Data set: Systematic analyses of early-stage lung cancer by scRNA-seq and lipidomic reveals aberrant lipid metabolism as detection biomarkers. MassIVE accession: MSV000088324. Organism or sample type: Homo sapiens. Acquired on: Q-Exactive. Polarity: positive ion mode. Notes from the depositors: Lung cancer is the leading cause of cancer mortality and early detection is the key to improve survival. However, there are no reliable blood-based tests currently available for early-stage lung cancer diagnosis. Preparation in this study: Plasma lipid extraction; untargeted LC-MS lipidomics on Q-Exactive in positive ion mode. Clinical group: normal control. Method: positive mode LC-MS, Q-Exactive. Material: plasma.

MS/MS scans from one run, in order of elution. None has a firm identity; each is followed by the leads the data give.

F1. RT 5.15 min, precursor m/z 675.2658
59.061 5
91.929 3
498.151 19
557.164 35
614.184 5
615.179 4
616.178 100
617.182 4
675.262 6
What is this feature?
Candidate ion formulas, none certain: C37H38F3N4O3S+ 0.11. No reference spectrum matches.

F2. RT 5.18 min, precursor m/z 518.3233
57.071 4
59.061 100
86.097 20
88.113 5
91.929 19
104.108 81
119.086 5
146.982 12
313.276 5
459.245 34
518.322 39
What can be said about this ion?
Tentatively the lipid LPC 16:0 (C24H50NO7P, [M+Na]+).

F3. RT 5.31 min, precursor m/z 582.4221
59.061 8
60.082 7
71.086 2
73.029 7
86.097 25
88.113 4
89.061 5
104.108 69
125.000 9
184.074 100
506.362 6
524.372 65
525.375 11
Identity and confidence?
Small ions: 104.108 C5H14NO+, 86.097 C5H12N+, 73.029 C3H5O2+, 60.082 C3H10N+, 59.061 C2H7N2+. No confident formula. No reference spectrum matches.

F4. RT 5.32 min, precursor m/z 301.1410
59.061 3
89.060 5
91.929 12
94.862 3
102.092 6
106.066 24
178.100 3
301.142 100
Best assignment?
Tentative composition C16H22NaO4+. May be an in-source fragment.

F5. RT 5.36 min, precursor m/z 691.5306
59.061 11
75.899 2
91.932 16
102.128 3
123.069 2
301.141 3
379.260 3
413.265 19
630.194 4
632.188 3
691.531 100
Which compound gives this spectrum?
Small ions: 102.128 C6H16N+, 59.061 C2H7N2+. No confident formula. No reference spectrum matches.

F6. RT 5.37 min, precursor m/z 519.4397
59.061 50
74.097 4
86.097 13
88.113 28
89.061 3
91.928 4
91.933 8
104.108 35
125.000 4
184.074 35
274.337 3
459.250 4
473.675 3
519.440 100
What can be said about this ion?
Small ions: 104.108 C5H14NO+, 89.061 C4H9O2+, 88.113 C5H14N+, 86.097 C5H12N+, 74.097 C4H12N+, 59.061 C2H7N2+. No confident formula. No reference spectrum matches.

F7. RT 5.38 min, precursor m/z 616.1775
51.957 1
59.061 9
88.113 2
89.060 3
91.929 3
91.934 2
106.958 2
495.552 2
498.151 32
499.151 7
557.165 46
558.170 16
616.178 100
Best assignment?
Small ions: 89.060 C4H9O2+, 88.113 C5H14N+, 59.061 C2H7N2+. No confident formula. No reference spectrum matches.

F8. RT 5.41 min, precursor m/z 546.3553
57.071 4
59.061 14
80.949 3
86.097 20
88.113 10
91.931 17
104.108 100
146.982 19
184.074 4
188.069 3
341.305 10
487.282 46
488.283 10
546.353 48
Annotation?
Likely formula C26H54NO7P ([M+Na]+, ion C26H54NNaO7P+). Likely class: Glycerophospholipids.
Annotated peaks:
  546.353 C26H54NNaO7P+ precursor
  487.282 C23H45NaO7P+ (C3H9N lost)
  341.305 C21H41O3+
  146.982 C2H5NaO4P+
  104.108 C5H14NO+
  88.113 C5H14N+
  86.097 C5H12N+

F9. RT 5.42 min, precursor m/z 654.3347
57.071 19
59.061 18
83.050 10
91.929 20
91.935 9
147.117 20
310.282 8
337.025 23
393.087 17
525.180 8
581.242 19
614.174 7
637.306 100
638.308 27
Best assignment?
[M+NH4]+ of C33H50O8P2; best candidate, uncertain: CC(C)(C)c1ccc(OP2(=O)OCC3(CO2)COP(=O)(Oc2ccc(C(C)(C)C)cc2C(C)(C)C)OC3)c(C(C)(C)C)c1.
Annotated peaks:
  637.306 C33H51O8P2+ (NH3 lost)
  581.242 C29H43O8P2+ (C4H11N lost)
  525.180 C25H35O8P2+
  393.087 C15H23O8P2+
  337.025 C11H15O8P2+
  147.117 C11H15+
  83.050 C5H7O+
  57.071 C4H9+
Structure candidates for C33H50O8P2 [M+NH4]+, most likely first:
  CC(C)(C)c1ccc(OP2(=O)OCC3(CO2)COP(=O)(Oc2ccc(C(C)(C)C)cc2C(C)(C)C)OC3)c(C(C)(C)C)c1 (59%)
  other (41%)

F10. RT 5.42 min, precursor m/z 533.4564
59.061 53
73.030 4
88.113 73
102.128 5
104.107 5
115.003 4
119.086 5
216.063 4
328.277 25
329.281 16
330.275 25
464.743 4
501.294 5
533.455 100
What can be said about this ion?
Tentative composition C32H62NaO4+. This ion alone may not settle the call.

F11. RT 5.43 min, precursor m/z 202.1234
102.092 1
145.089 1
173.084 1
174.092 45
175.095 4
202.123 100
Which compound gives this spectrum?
[M+H]+ of C13H15NO; best candidate, uncertain: 6-ethoxy-2,4-dimethylquinoline, CCOc1ccc2nc(C)cc(C)c2c1. Likely class: Quinolines and derivatives.
Annotated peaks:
  202.123 C13H16NO+ precursor
  174.092 C11H12NO+ (C2H4 lost)
Structure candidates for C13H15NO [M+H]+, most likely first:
  6-ethoxy-2,4-dimethylquinoline, CCOc1ccc2nc(C)cc(C)c2c1 (67%)
  other (33%)

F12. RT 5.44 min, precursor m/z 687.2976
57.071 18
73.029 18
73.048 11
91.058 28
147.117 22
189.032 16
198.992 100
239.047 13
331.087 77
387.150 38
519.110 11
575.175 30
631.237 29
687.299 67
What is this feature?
Neutral losses: C4H8 to 631.237. Small ions: 147.117 C11H15+, 73.029 C3H5O2+, 57.071 C4H9+. No confident formula. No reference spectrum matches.

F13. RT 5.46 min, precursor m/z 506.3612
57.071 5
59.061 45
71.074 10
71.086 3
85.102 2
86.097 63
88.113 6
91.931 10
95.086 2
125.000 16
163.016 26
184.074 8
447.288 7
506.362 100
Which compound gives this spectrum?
Tentative composition C26H53NO6P+. Likely class: Glycerophospholipids. This scan alone may not settle the call.
Annotated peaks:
  506.362 C26H53NO6P+ precursor
  447.288 C23H44O6P+ (C3H9N lost)
  163.016 C5H8O4P+
  125.000 C2H6O4P+
  88.113 C5H14N+
  86.097 C5H12N+
  71.086 C5H11+
  57.071 C4H9+

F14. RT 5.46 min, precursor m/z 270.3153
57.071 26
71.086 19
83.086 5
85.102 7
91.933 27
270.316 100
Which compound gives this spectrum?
Composition C18H40N+; not identified further. Likely class: Organonitrogen compounds.
Annotated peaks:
  270.316 C18H40N+ precursor
  85.102 C6H13+
  83.086 C6H11+
  71.086 C5H11+
  57.071 C4H9+

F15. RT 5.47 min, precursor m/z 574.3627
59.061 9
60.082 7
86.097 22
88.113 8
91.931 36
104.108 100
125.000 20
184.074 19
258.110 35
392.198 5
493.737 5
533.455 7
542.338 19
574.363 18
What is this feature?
Tentative composition C28H58KNO6P+.
Annotated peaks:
  574.363 C28H58KNO6P+ precursor
  542.338 C27H54KNO5P+ (CH4O lost)
  392.198 C16H36KNO5P+
  104.108 C5H14NO+
  88.113 C5H14N+
  86.097 C5H12N+
  60.082 C3H10N+

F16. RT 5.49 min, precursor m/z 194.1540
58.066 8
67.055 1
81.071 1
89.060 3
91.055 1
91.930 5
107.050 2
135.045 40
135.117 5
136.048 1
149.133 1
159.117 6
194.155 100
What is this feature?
Likely formula C12H19NO ([M+H]+, ion C12H20NO+).

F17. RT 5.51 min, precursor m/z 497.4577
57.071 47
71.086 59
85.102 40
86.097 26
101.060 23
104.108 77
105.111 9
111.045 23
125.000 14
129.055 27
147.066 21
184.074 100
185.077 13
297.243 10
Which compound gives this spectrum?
Small ions: 104.108 C5H14NO+, 86.097 C5H12N+, 85.102 C6H13+, 71.086 C5H11+, 57.071 C4H9+. No confident formula. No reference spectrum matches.

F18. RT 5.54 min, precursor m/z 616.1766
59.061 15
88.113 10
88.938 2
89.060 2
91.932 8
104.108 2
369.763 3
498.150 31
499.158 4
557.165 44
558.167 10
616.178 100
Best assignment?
Small ions: 104.108 C5H14NO+, 88.113 C5H14N+, 59.061 C2H7N2+. No confident formula. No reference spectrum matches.

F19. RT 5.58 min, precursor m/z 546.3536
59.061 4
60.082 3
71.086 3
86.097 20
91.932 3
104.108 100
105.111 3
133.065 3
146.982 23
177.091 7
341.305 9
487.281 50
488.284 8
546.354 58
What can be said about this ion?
Likely formula C26H54NO7P ([M+Na]+, ion C26H54NNaO7P+). Likely class: Glycerophospholipids.
Annotated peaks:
  546.354 C26H54NNaO7P+ precursor
  487.281 C23H45NaO7P+ (C3H9N lost)
  341.305 C21H41O3+
  177.091 C11H13O2+
  146.982 C2H5NaO4P+
  104.108 C5H14NO+
  86.097 C5H12N+

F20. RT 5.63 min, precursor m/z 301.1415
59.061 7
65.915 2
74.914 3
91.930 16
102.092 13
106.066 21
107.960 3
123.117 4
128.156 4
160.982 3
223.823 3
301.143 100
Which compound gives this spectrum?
Small ions: 123.117 C9H15+, 106.066 C7H8N+, 59.061 C2H7N2+. No confident formula. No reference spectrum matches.

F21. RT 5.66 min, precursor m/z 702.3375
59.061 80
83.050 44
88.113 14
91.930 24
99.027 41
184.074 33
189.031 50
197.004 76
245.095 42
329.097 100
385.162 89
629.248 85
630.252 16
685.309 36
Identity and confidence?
Small ions: 88.113 C5H14N+, 59.061 C2H7N2+. No confident formula. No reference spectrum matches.

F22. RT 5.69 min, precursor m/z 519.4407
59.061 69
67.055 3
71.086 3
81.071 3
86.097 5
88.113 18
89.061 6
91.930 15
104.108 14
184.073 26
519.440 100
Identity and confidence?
Small ions: 104.108 C5H14NO+, 89.061 C4H9O2+, 88.113 C5H14N+, 86.097 C5H12N+, 59.061 C2H7N2+. No confident formula. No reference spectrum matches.

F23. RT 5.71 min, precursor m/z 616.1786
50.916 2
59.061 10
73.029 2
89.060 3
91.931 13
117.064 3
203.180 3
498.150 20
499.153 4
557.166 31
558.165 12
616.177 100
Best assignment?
Small ions: 89.060 C4H9O2+, 73.029 C3H5O2+, 59.061 C2H7N2+. No confident formula. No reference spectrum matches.

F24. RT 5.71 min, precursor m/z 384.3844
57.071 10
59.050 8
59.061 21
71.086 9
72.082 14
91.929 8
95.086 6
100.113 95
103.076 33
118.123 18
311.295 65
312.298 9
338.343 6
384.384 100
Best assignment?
[M+H]+ of C24H49NO2; a weak lead is Diethylaminoethyl stearate, CCCCCCCCCCCCCCCCCC(=O)OCCN(CC)CC or something close to it. Likely class: Fatty Acyls.
Annotated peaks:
  384.384 C24H50NO2+ precursor
  338.343 C22H44NO+ (C2H6O lost)
  311.295 C20H39O2+ (C4H11N lost)
  118.123 C6H16NO+
  103.076 C5H11O2+
  100.113 C6H14N+
  95.086 C7H11+
  72.082 C4H10N+
  71.086 C5H11+
  59.050 C3H7O+
  57.071 C4H9+
Structure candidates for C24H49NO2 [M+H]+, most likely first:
  Diethylaminoethyl stearate, CCCCCCCCCCCCCCCCCC(=O)OCCN(CC)CC (59%)
  other (41%)

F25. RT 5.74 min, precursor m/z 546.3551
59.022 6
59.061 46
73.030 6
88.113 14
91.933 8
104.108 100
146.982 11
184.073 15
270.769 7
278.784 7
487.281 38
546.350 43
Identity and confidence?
Probably LPC 18:0, C26H54NO7P, as [M+Na]+.
Annotated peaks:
  546.350 C26H54NNaO7P+ precursor
  487.281 C23H45NaO7P+ (C3H9N lost)
  146.982 C2H5NaO4P+
  104.108 C5H14NO+
  88.113 C5H14N+
  73.030 C3H5O2+

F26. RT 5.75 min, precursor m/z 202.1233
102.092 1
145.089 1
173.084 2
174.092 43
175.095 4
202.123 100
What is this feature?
[M+H]+ of C13H15NO; best candidate, uncertain: 6-ethoxy-2,4-dimethylquinoline, CCOc1ccc2nc(C)cc(C)c2c1. Likely class: Quinolines and derivatives.
Annotated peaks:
  202.123 C13H16NO+ precursor
  174.092 C11H12NO+ (C2H4 lost)
Structure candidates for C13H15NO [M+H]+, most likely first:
  6-ethoxy-2,4-dimethylquinoline, CCOc1ccc2nc(C)cc(C)c2c1 (67%)
  other (33%)

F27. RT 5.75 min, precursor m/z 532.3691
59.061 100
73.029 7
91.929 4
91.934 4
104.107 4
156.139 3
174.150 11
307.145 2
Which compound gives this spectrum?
Small ions: 73.029 C3H5O2+, 59.061 C2H7N2+. No confident formula. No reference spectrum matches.

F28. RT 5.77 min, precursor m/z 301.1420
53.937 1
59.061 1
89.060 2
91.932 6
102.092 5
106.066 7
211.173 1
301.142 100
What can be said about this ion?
Small ions: 106.066 C7H8N+, 89.060 C4H9O2+, 59.061 C2H7N2+. No confident formula. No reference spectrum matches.

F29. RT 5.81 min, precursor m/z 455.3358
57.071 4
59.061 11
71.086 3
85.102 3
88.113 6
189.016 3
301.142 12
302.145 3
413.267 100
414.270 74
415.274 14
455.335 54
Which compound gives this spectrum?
Small ions: 88.113 C5H14N+, 59.061 C2H7N2+. No confident formula. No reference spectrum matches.
